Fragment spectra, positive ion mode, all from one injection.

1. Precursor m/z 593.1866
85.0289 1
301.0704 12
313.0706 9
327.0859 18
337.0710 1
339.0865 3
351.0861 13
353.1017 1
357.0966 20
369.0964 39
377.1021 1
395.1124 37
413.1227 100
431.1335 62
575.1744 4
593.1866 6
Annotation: Mass differences fit C6H10O5 to 431.1335, C6H12O6 to 413.1227. Likely formula C28H32O14 ([M+H]+, ion C28H33O14+). Confidence 1.00. Eluted at 4.8 min.
Possible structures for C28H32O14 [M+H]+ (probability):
0.18 COc1cc(-c2cc(=O)c3c(O)c(C4CC(O)C(O)C(C)O4)c(OC4OC(CO)C(O)C(O)C4O)cc3o2)ccc1O
0.05 Torosaflavone B 3'-O-glucopyranoside, COc1ccc(-c2cc(=O)c3c(O)c(C4CC(O)C(O)C(C)O4)c(O)cc3o2)cc1OC1OC(CO)C(O)C(O)C1O
0.77 something else

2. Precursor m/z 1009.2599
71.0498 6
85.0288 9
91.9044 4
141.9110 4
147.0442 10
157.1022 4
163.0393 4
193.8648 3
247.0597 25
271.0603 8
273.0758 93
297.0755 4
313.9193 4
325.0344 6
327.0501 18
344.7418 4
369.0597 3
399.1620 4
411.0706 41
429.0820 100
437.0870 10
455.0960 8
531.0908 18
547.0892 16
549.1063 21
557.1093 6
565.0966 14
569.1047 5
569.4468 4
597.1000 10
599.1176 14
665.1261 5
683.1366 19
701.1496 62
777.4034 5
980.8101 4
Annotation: Fragments: 701.1496 C36H29O15+, 429.0820 C21H17O10+, 273.0758 C15H13O5+. Likely formula C48H48O24 ([M+H]+, ion C48H49O24+). Confidence 0.87. Eluted at 4.8 min.

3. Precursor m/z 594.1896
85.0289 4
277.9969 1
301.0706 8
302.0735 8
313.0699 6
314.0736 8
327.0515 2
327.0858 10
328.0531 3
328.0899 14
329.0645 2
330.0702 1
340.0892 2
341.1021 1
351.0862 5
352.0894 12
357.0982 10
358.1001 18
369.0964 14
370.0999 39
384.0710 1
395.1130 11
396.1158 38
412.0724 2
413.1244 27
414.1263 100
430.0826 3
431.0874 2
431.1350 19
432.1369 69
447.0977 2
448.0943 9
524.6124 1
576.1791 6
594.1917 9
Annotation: Mass differences fit C6H10O5 to 432.1369, C6H12O6 to 414.1263. Tentative composition C28H33O14+. The selected precursor is its M+1 isotope peak. Eluted at 4.8 min.

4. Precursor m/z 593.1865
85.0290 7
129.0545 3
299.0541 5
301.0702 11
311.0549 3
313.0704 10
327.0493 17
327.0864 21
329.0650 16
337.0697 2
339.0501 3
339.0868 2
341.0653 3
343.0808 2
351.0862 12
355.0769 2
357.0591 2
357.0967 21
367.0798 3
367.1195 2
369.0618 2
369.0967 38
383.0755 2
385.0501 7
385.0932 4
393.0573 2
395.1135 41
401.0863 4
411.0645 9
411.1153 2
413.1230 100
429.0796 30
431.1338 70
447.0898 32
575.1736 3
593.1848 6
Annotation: Mass differences fit C6H10O5 to 431.1338, C6H12O6 to 413.1230. Likely formula C28H32O14 ([M+H]+, ion C28H33O14+). Confidence 0.95. Eluted at 4.8 min.
Possible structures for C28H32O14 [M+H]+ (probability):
0.18 COc1cc(-c2cc(=O)c3c(O)c(C4CC(O)C(O)C(C)O4)c(OC4OC(CO)C(O)C(O)C4O)cc3o2)ccc1O
0.05 Torosaflavone B 3'-O-glucopyranoside, COc1ccc(-c2cc(=O)c3c(O)c(C4CC(O)C(O)C(C)O4)c(O)cc3o2)cc1OC1OC(CO)C(O)C(O)C1O
0.77 something else

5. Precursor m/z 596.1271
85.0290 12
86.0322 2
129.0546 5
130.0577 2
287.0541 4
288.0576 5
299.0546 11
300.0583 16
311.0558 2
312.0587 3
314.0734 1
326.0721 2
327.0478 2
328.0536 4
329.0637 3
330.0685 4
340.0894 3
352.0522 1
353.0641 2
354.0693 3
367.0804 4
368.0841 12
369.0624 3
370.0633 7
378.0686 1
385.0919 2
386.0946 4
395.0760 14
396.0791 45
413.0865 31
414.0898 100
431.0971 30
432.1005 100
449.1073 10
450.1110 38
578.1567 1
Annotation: By mass alone: 85.0290 C4H5O2+. Formula candidates: C25H26NO16+ 0.14. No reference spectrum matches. Eluted at 4.8 min.

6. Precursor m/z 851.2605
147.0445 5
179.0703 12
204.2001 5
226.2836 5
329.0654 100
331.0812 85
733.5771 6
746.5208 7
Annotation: Assigned ions: 331.0812 C17H15O7+, 329.0654 C17H13O7+. Likely formula C39H46O21 ([M+H]+, ion C39H47O21+). Confidence 0.90. Eluted at 4.8 min.

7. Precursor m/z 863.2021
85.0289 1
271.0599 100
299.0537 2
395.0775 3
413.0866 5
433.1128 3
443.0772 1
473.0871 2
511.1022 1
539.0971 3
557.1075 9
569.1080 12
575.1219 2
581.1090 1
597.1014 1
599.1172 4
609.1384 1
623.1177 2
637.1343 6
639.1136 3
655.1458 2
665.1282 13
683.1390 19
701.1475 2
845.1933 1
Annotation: Mass differences fit C6H12O6 to 683.1390. Tentative composition C42H39O20+. Confidence 0.51. Eluted at 4.8 min.

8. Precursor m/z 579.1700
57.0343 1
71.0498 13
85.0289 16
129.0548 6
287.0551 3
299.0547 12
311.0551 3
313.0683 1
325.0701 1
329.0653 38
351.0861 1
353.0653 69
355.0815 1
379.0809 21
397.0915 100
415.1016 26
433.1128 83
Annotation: Mass differences fit C6H10O4 to 433.1128. [M+H]+ of C27H30O14; a weak lead is CC1OC(OC2C(c3c(O)cc4oc(-c5ccc(O)c(O)c5)cc(=O)c4c3O)OC(C)C(O)C2O)C(O)C(O)C1O or something close to it. Confidence 0.52. Eluted at 4.8 min.
Possible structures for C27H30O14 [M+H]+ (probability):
0.24 CC1OC(OC2C(c3c(O)cc4oc(-c5ccc(O)c(O)c5)cc(=O)c4c3O)OC(C)C(O)C2O)C(O)C(O)C1O
0.76 something else

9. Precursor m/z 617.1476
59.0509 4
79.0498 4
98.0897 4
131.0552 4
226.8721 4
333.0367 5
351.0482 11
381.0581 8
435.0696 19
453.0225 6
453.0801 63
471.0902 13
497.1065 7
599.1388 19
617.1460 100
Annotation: Mass differences fit H2O to 599.1388, C6H10O4 to 471.0902. Likely 2''-O-rhamnosylisoorietin, CC1OC(OC2C(c3c(O)cc4oc(-c5ccc(O)c(O)c5)cc(=O)c4c3O)OC(CO)C(O)C2O)C(O)C(O)C1O or a close isomer (C27H30O15, [M+Na]+). Confidence 0.85. Eluted at 4.8 min.
Possible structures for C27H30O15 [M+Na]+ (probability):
0.10 2''-O-rhamnosylisoorietin, CC1OC(OC2C(c3c(O)cc4oc(-c5ccc(O)c(O)c5)cc(=O)c4c3O)OC(CO)C(O)C2O)C(O)C(O)C1O
0.05 Orientin 2''-O-rhamnoside, CC1OC(OC2C(c3c(O)cc(O)c4c(=O)cc(-c5ccc(O)c(O)c5)oc34)OC(CO)C(O)C2O)C(O)C(O)C1O
0.85 something else

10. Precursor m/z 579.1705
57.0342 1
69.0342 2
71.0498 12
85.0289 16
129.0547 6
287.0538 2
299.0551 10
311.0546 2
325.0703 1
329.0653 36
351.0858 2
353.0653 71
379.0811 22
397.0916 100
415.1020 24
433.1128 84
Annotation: Mass differences fit C6H10O4 to 433.1128. Main product ions: 433.1128 C21H21O10+, 397.0916 C21H17O8+, 353.0653 C19H13O7+, 329.0653 C17H13O7+. [M+H]+ of C27H30O14; a weak lead is CC1OC(OC2C(c3c(O)cc4oc(-c5ccc(O)c(O)c5)cc(=O)c4c3O)OC(C)C(O)C2O)C(O)C(O)C1O or something close to it. Confidence 0.52. Eluted at 4.8 min.
Possible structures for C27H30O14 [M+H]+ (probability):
0.24 CC1OC(OC2C(c3c(O)cc4oc(-c5ccc(O)c(O)c5)cc(=O)c4c3O)OC(C)C(O)C2O)C(O)C(O)C1O
0.76 something else

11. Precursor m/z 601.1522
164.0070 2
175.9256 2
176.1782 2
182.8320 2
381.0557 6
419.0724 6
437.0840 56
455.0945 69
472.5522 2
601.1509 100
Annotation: Mass differences fit C6H10O4 to 455.0945. Peaks explained: 455.0945 C21H20NaO10+, 437.0840 C21H18NaO9+, 419.0724 C21H16NaO8+. Likely isovitexin 2''-O-rhamnoside, CC1OC(OC2C(c3c(O)cc4oc(-c5ccc(O)cc5)cc(=O)c4c3O)OC(CO)C(O)C2O)C(O)C(O)C1O or a close isomer (C27H30O14, [M+Na]+). Confidence 0.82. Eluted at 4.8 min.
Possible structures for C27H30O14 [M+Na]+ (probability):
0.06 Isovitexin 7-O-rhamnoside, CC1OC(Oc2cc3oc(-c4ccc(O)cc4)cc(=O)c3c(O)c2C2OC(CO)C(O)C(O)C2O)C(O)C(O)C1O
0.04 isovitexin 2''-O-rhamnoside, CC1OC(OC2C(c3c(O)cc4oc(-c5ccc(O)cc5)cc(=O)c4c3O)OC(CO)C(O)C2O)C(O)C(O)C1O
0.90 something else

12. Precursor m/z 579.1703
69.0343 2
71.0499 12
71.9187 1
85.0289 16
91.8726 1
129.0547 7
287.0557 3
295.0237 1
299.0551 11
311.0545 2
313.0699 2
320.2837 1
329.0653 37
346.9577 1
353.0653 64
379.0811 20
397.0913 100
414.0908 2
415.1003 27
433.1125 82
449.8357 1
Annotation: Mass differences fit C6H10O4 to 433.1125. Peaks explained: 433.1125 C21H21O10+, 397.0913 C21H17O8+, 353.0653 C19H13O7+, 329.0653 C17H13O7+, 85.0289 C4H5O2+, 71.0499 C4H7O+. [M+H]+ of C27H30O14; a weak lead is CC1OC(OC2C(c3c(O)cc4oc(-c5ccc(O)c(O)c5)cc(=O)c4c3O)OC(C)C(O)C2O)C(O)C(O)C1O or something close to it. Confidence 0.52. Eluted at 4.8 min.
Possible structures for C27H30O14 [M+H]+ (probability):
0.24 CC1OC(OC2C(c3c(O)cc4oc(-c5ccc(O)c(O)c5)cc(=O)c4c3O)OC(C)C(O)C2O)C(O)C(O)C1O
0.76 something else

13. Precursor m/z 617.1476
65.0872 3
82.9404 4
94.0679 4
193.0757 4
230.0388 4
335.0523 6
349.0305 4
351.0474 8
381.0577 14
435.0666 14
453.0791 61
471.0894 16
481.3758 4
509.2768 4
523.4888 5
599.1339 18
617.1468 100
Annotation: Mass differences fit C6H10O4 to 471.0894. Likely 2''-O-rhamnosylisoorietin, CC1OC(OC2C(c3c(O)cc4oc(-c5ccc(O)c(O)c5)cc(=O)c4c3O)OC(CO)C(O)C2O)C(O)C(O)C1O or a close isomer (C27H30O15, [M+Na]+). Confidence 0.84. Eluted at 4.9 min.
Possible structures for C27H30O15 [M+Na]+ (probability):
0.10 2''-O-rhamnosylisoorietin, CC1OC(OC2C(c3c(O)cc4oc(-c5ccc(O)c(O)c5)cc(=O)c4c3O)OC(CO)C(O)C2O)C(O)C(O)C1O
0.05 Orientin 2''-O-rhamnoside, CC1OC(OC2C(c3c(O)cc(O)c4c(=O)cc(-c5ccc(O)c(O)c5)oc34)OC(CO)C(O)C2O)C(O)C(O)C1O
0.85 something else

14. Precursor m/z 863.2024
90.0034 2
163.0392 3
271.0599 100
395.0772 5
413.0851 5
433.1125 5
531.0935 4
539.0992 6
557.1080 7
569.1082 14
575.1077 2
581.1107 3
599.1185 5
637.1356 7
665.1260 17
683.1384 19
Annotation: Mass differences fit C6H12O6 to 683.1384. Tentative composition C42H39O20+. Confidence 0.51. Eluted at 4.9 min.

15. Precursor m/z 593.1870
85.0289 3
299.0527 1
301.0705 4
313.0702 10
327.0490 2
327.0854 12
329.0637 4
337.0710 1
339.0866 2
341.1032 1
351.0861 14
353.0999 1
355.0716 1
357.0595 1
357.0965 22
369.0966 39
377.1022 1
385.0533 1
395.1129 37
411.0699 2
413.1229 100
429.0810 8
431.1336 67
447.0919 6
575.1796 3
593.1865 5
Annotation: Mass differences fit C6H10O5 to 431.1336, C6H12O6 to 413.1229. Fragments: 431.1336 C22H23O9+, 413.1229 C22H21O8+, 395.1129 C22H19O7+, 369.0966 C20H17O7+, 357.0965 C19H17O7+, 351.0861 C20H15O6+. Likely formula C28H32O14 ([M+H]+, ion C28H33O14+). Confidence 0.99. Eluted at 4.9 min.
Possible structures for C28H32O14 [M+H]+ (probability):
0.18 COc1cc(-c2cc(=O)c3c(O)c(C4CC(O)C(O)C(C)O4)c(OC4OC(CO)C(O)C(O)C4O)cc3o2)ccc1O
0.05 Torosaflavone B 3'-O-glucopyranoside, COc1ccc(-c2cc(=O)c3c(O)c(C4CC(O)C(O)C(C)O4)c(O)cc3o2)cc1OC1OC(CO)C(O)C(O)C1O
0.77 something else

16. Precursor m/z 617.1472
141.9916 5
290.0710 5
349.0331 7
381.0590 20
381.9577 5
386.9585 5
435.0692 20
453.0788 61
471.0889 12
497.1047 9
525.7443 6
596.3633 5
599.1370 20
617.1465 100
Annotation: Mass differences fit H2O to 599.1370, C6H10O4 to 471.0889. Peaks explained: 599.1370 C27H28NaO14+, 471.0889 C21H20NaO11+, 453.0788 C21H18NaO10+, 435.0692 C21H16NaO9+. Likely 2''-O-rhamnosylisoorietin, CC1OC(OC2C(c3c(O)cc4oc(-c5ccc(O)c(O)c5)cc(=O)c4c3O)OC(CO)C(O)C2O)C(O)C(O)C1O or a close isomer (C27H30O15, [M+Na]+). Confidence 0.84. Eluted at 4.9 min.
Possible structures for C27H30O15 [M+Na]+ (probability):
0.10 2''-O-rhamnosylisoorietin, CC1OC(OC2C(c3c(O)cc4oc(-c5ccc(O)c(O)c5)cc(=O)c4c3O)OC(CO)C(O)C2O)C(O)C(O)C1O
0.05 Orientin 2''-O-rhamnoside, CC1OC(OC2C(c3c(O)cc(O)c4c(=O)cc(-c5ccc(O)c(O)c5)oc34)OC(CO)C(O)C2O)C(O)C(O)C1O
0.85 something else

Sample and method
Source: Schizachyrium scoparium
Acquired on: Orbitrap Fusion
This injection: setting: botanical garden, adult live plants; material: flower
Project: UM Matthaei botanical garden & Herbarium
Tags: Plant peptides
MassIVE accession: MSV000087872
